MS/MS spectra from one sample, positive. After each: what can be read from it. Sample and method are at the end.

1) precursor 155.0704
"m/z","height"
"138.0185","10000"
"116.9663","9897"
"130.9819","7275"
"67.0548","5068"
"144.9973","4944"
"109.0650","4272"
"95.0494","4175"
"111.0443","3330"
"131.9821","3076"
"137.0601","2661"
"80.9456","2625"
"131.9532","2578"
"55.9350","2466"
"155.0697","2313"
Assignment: Tentative composition C8H11O3+. Some main peaks are unassigned, so the spectrum may be mixed. Retention time: 0.6 min.

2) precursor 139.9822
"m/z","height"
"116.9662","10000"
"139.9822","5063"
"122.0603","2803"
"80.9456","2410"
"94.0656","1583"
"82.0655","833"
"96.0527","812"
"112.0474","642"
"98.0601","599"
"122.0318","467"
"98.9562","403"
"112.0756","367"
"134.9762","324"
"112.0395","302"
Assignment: Likely inorganic or metal-containing ion. Retention time: 0.9 min.

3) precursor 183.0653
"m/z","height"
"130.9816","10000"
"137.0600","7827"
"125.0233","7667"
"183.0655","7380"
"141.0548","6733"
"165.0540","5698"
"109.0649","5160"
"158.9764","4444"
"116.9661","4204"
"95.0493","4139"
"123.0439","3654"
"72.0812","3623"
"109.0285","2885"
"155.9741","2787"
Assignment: Likely formula C9H10O4 ([M+H]+, ion C9H11O4+). Retention time: 0.7 min.
Assigned peaks: 95.0493 = C6H7O+ loss of C3H4O3; 109.0285 = C6H5O2+ loss of C3H6O2; 109.0649 = C7H9O+ loss of C2H2O3; 123.0439 = C7H7O2+ loss of C2H4O2; 125.0233 = C6H5O3+ loss of C3H6O; 137.0600 = C8H9O2+ loss of CH2O2; 141.0548 = C7H9O3+ loss of C2H2O; 183.0655 = C9H11O4+ (precursor)

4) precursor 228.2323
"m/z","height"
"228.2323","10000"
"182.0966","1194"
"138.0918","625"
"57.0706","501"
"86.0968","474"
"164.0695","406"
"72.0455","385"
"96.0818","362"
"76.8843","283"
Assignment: Tentative composition C14H30NO+. This scan alone may not settle the call. Retention time: 1.1 min.

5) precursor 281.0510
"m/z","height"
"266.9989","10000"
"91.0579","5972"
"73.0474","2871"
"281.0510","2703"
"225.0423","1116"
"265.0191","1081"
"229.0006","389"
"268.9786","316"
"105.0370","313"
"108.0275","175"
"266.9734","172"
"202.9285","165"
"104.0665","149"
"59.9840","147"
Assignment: Likely siloxane background ion. Retention time: 0.7 min.

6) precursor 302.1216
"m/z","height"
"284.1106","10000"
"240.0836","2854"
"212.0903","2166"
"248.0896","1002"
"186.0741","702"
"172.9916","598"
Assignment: Tentative composition C16H17N2O4+. The selected precursor is its M+1 isotope peak. Retention time: 0.7 min.

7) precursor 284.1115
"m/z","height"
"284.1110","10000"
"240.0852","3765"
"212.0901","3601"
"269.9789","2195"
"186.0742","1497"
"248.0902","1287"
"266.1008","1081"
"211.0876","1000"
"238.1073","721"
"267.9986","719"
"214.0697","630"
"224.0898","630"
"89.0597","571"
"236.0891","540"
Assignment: Tentative composition C16H15N2O3+. The selected precursor is its M+1 isotope peak. Retention time: 0.8 min.

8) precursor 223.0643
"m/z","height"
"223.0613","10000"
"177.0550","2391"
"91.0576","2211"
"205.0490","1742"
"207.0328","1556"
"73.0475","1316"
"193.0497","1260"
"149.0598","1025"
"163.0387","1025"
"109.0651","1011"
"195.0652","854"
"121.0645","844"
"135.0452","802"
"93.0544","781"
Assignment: Small ions: 109.0651 C7H9O+, 93.0544 C3H9O3+. Retention time: 0.7 min.

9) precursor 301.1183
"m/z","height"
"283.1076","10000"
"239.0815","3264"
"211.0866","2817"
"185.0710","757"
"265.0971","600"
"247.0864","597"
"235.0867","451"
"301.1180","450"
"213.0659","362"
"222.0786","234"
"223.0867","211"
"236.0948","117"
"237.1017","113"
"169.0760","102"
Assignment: [M+H]+ of C16H16N2O4; best candidate, uncertain: 3,4,5-trihydroxy-1-(9H-pyrido[3,4-b]indol-1-yl)pentan-1-one, O=C(CC(O)C(O)CO)c1nccc2c1[nH]c1ccccc12. Retention time: 0.9 min.
Structure candidates for C16H16N2O4 [M+H]+, most likely first: 3,4,5-trihydroxy-1-(9H-pyrido[3,4-b]indol-1-yl)pentan-1-one, O=C(CC(O)C(O)CO)c1nccc2c1[nH]c1ccccc12: 0.64; 3,4,5-trihydroxy-2-(9H-pyrido[3,4-b]indol-1-yl)pentanal, O=CC(c1nccc2c1[nH]c1ccccc12)C(O)C(O)CO: 0.03; something else: 0.33
Assigned peaks: 185.0710 = C11H9N2O+; 211.0866 = C13H11N2O+ loss of C3H6O3; 235.0867 = C15H11N2O+ loss of CH6O3; 239.0815 = C14H11N2O2+ loss of C2H6O2; 247.0864 = C16H11N2O+ loss of 3 H2O; 265.0971 = C16H13N2O2+ loss of 2 H2O; 283.1076 = C16H15N2O3+ loss of H2O; 301.1180 = C16H17N2O4+ (precursor)

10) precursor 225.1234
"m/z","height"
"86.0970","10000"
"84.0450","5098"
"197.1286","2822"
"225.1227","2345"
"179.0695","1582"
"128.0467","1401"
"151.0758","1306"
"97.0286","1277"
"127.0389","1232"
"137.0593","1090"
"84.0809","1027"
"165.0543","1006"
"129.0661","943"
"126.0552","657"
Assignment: Tentative composition C11H17N2O3+. This scan alone may not settle the call. Retention time: 1.2 min.
Assigned peaks: 84.0450 = C4H6NO+; 84.0809 = C5H10N+; 86.0970 = C5H12N+; 97.0286 = C5H5O2+; 126.0552 = C6H8NO2+ loss of C5H9NO; 127.0389 = C6H7O3+ loss of C5H10N2; 129.0661 = C5H9N2O2+ loss of C6H8O; 137.0593 = C8H9O2+ loss of C3H8N2O; 151.0758 = C9H11O2+ loss of C2H6N2O; 165.0543 = C9H9O3+ loss of C2H8N2; 197.1286 = C10H17N2O2+ loss of CO; 225.1227 = C11H17N2O3+ (precursor)

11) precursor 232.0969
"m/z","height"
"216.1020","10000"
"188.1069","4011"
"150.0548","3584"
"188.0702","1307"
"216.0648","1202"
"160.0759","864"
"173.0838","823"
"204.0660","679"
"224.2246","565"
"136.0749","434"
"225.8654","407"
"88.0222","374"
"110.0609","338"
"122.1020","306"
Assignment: Tentative composition C13H14NO3+. Retention time: 0.7 min.

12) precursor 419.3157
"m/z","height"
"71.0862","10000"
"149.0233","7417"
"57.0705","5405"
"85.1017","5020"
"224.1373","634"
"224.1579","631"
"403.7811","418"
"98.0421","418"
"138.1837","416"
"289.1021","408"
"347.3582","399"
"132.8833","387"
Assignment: Likely formula C26H42O4 ([M+H]+, ion C26H43O4+). Class: Benzene and substituted derivatives. Retention time: 1.2 min.
Structure candidates for C26H42O4 [M+H]+, most likely first: Diisononyl phthalate, CC(C)CCCCCCOC(=O)c1ccccc1C(=O)OCCCCCCC(C)C: 0.30; Bis(3,5,5-trimethylhexyl) phthalate, CC(CCOC(=O)c1ccccc1C(=O)OCCC(C)CC(C)(C)C)CC(C)(C)C: 0.05; bis(2,4-dimethylheptyl) benzene-1,2-dicarboxylate, CCCC(C)CC(C)COC(=O)c1ccccc1C(=O)OCC(C)CC(C)CCC: 0.03; something else: 0.62
Assigned peaks: 57.0705 = C4H9+; 71.0862 = C5H11+; 85.1017 = C6H13+; 149.0233 = C8H5O3+

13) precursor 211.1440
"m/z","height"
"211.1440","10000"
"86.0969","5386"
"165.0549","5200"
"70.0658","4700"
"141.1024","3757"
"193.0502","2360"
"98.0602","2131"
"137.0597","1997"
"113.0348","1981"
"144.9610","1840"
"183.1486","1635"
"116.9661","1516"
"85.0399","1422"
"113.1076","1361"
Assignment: Likely formula C11H18N2O2 ([M+H]+, ion C11H19N2O2+). Class: Carboxylic acids and derivatives. Retention time: 0.7 min.
Structure candidates for C11H18N2O2 [M+H]+, most likely first: Cyclo(proline-leucine), CC(C)CC1NC(=O)C2CCCN2C1=O: 0.22; something else: 0.78
Assigned peaks: 70.0658 = C4H8N+; 85.0399 = C3H5N2O+; 86.0969 = C5H12N+; 98.0602 = C5H8NO+; 113.0348 = C4H5N2O2+ loss of C7H14; 113.1076 = C6H13N2+ loss of C5H6O2; 137.0597 = C8H9O2+ loss of C3H10N2; 141.1024 = C7H13N2O+ loss of C4H6O; 211.1440 = C11H19N2O2+ (precursor)

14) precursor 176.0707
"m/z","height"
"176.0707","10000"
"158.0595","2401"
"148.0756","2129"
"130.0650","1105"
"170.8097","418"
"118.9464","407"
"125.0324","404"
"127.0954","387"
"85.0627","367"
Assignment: Likely formula C10H9NO2 ([M+H]+, ion C10H10NO2+). This scan alone may not settle the call. Retention time: 0.6 min.
Assigned peaks: 130.0650 = C9H8N+ loss of CH2O2; 148.0756 = C9H10NO+ loss of CO; 158.0595 = C10H8NO+ loss of H2O; 176.0707 = C10H10NO2+ (precursor)

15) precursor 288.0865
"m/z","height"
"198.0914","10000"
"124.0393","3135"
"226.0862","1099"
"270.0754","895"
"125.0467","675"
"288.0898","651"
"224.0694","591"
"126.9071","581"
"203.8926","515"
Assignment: Likely formula C15H13NO5 ([M+H]+, ion C15H14NO5+). Retention time: 0.9 min.
Assigned peaks: 124.0393 = C6H6NO2+; 198.0914 = C13H12NO+ loss of C2H2O4; 226.0862 = C14H12NO2+ loss of CH2O3; 288.0898 = C15H14NO5+ (precursor)

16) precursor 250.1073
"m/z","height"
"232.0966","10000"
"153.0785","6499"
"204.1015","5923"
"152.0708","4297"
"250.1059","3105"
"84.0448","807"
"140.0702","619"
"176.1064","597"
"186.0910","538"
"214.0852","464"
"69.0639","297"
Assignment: Likely formula C13H15NO4 ([M+H]+, ion C13H16NO4+). Retention time: 0.6 min.
Assigned peaks: 84.0448 = C4H6NO+; 140.0702 = C7H10NO2+; 152.0708 = C8H10NO2+ loss of C5H6O2; 153.0785 = C8H11NO2+•; 186.0910 = C12H12NO+ loss of CH2O2 + H2O; 204.1015 = C12H14NO2+ loss of CH2O2; 232.0966 = C13H14NO3+ loss of H2O; 250.1059 = C13H16NO4+ (precursor)

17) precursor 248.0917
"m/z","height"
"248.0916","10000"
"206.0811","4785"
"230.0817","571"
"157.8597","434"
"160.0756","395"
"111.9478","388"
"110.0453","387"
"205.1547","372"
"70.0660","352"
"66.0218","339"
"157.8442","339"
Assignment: Likely formula C13H13NO4 ([M+H]+, ion C13H14NO4+). Retention time: 0.8 min.
Structure candidates for C13H13NO4 [M+H]+, most likely first: 1-(4-acetylphenyl)-5-oxopyrrolidine-3-carboxylic acid, CC(=O)c1ccc(N2CC(C(=O)O)CC2=O)cc1: 0.42; Cc1cc2c(c3c1NC(=O)CC3)OC(C(=O)O)C2: 0.12; something else: 0.46
Assigned peaks: 70.0660 = C4H8N+; 110.0453 = C2H8NO4+; 160.0756 = C10H10NO+ loss of C3H4O3; 206.0811 = C11H12NO3+ loss of C2H2O; 230.0817 = C13H12NO3+ loss of H2O; 248.0916 = C13H14NO4+ (precursor)

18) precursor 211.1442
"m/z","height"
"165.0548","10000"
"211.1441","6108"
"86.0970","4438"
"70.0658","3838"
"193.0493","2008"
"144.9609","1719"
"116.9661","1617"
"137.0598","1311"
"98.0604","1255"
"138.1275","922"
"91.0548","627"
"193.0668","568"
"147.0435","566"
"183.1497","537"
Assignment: The ion is C11H19N2O2+. Retention time: 1.1 min.

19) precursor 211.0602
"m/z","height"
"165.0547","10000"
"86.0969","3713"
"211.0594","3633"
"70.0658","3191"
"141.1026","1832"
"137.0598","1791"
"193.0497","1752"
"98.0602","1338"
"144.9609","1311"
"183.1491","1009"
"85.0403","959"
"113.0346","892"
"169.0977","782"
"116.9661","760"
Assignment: Precursor loses H2O to 193.0497, CH2O2 to 165.0547, C2H2O3 to 137.0598. Small ions: 85.0403 C3H5N2O+. Retention time: 0.7 min.

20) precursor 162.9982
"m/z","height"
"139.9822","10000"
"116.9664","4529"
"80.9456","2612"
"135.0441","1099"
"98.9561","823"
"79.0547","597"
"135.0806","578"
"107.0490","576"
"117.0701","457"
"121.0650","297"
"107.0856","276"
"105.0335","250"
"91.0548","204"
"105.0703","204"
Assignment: Likely inorganic or metal-containing ion. This scan alone may not settle the call. Retention time: 0.7 min.

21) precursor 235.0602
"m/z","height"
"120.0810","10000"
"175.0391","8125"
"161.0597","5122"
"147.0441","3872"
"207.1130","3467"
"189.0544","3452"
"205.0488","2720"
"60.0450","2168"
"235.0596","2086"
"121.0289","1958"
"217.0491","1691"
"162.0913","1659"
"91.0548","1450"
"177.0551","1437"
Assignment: Precursor loses H2O to 217.0491, CH2O2 to 189.0544, C2H4O2 to 175.0391, C2H2O3 to 161.0597. Small ions: 91.0548 C7H7+, 60.0450 C2H6NO+. Retention time: 0.8 min.

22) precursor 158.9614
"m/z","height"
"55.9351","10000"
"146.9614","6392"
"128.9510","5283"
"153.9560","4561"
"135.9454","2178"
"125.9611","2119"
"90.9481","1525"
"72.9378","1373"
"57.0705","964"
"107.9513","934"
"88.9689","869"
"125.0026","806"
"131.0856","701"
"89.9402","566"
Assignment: Likely inorganic or metal-containing ion. Retention time: 0.9 min.

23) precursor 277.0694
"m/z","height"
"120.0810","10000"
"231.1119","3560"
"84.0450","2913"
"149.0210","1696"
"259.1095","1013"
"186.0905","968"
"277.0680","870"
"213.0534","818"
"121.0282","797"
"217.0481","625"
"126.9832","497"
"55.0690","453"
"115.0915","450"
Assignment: Small ions: 121.0282 C7H5O2+, 84.0450 C4H6NO+. Commonly read as 84.0450 (glutamate or glutamine fragment), though other structures fit. Retention time: 1.0 min.

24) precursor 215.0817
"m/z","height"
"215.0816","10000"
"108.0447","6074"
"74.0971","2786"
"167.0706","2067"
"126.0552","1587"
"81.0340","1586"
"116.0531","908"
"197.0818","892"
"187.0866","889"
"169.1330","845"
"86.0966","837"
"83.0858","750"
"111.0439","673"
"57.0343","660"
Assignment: Tentative composition C12H11N2O2+. Retention time: 0.7 min.
Assigned peaks: 57.0343 = C3H5O+; 81.0340 = C5H5O+; 108.0447 = C6H6NO+; 111.0439 = C6H7O2+; 126.0552 = C6H8NO2+ loss of C6H3N; 187.0866 = C11H11N2O+ loss of CO; 215.0816 = C12H11N2O2+ (precursor)

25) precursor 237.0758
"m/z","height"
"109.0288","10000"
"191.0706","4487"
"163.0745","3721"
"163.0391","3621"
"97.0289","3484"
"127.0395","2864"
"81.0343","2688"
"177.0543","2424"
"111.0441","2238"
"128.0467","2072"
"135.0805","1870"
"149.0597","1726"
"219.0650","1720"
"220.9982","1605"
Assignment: Likely formula C12H12O5 ([M+H]+, ion C12H13O5+). Retention time: 0.6 min.
Assigned peaks: 81.0343 = C5H5O+; 97.0289 = C5H5O2+; 109.0288 = C6H5O2+; 111.0441 = C6H7O2+; 127.0395 = C6H7O3+; 135.0805 = C9H11O+; 149.0597 = C9H9O2+ loss of C3H4O3; 163.0391 = C9H7O3+ loss of C3H6O2; 177.0543 = C10H9O3+ loss of C2H4O2; 191.0706 = C11H11O3+ loss of CH2O2; 219.0650 = C12H11O4+ loss of H2O

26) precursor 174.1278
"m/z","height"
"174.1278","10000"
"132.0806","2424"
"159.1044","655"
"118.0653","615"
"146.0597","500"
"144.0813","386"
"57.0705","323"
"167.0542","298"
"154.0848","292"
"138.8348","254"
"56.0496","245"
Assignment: [M+H]+ of C12H15N; best candidate, uncertain: 2,2,4-Trimethyl-1,2-dihydroquinoline, CC1=CC(C)(C)Nc2ccccc21. Retention time: 0.7 min.
Structure candidates for C12H15N [M+H]+, most likely first: 2,2,4-Trimethyl-1,2-dihydroquinoline, CC1=CC(C)(C)Nc2ccccc21: 0.61; something else: 0.39
Assigned peaks: 56.0496 = C3H6N+; 57.0705 = C4H9+; 118.0653 = C8H8N+ loss of C4H8; 132.0806 = C9H10N+ loss of C3H6; 144.0813 = C10H10N+ loss of C2H6; 159.1044 = C11H13N+•; 174.1278 = C12H16N+ (precursor)

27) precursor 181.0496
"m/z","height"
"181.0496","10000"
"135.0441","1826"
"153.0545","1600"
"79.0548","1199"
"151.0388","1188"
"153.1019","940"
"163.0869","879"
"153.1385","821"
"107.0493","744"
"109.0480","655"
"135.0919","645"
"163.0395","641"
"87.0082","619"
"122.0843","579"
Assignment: Precursor loses CO to 153.0545, CH2O to 151.0388, CH2O2 to 135.0441, C2H2O3 to 107.0493. Small ions: 153.0545 C8H9O3+, 151.0388 C8H7O3+, 107.0493 C7H7O+, 87.0082 C3H3O3+, 79.0548 C6H7+. Retention time: 0.7 min.

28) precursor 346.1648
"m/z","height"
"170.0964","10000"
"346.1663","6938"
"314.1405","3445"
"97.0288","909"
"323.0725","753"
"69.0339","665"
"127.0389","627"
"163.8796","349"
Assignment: Tentative composition C19H24NO5+. Retention time: 1.0 min.
Assigned peaks: 69.0339 = C4H5O+; 97.0288 = C5H5O2+; 127.0389 = C6H7O3+; 170.0964 = C12H12N+; 346.1663 = C19H24NO5+ (precursor)

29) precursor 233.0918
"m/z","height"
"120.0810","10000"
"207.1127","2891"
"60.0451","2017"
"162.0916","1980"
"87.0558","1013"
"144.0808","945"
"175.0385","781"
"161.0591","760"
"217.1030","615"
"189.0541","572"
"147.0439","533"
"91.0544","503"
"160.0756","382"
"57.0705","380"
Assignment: Tentative composition C12H13N2O3+. Retention time: 0.7 min.
Assigned peaks: 60.0451 = C2H6NO+; 87.0558 = C3H7N2O+; 91.0544 = C7H7+; 120.0810 = C8H10N+; 144.0808 = C10H10N+ loss of C2H3NO3; 147.0439 = C9H7O2+ loss of C3H6N2O; 161.0591 = C10H9O2+ loss of C2H4N2O; 162.0916 = C10H12NO+ loss of C2HNO2; 175.0385 = C10H7O3+ loss of C2H6N2; 189.0541 = C11H9O3+ loss of CH4N2

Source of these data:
Listed for the study as a whole: Botrytis cinerea, Bacillus subtilis
Acquired on: Q Exactive HF
Study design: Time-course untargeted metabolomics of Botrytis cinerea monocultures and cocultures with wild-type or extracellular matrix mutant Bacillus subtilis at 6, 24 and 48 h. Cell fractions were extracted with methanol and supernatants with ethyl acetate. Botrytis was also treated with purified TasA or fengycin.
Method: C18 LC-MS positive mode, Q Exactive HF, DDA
Title: Botrytis-Bacillus - Interaction
Repository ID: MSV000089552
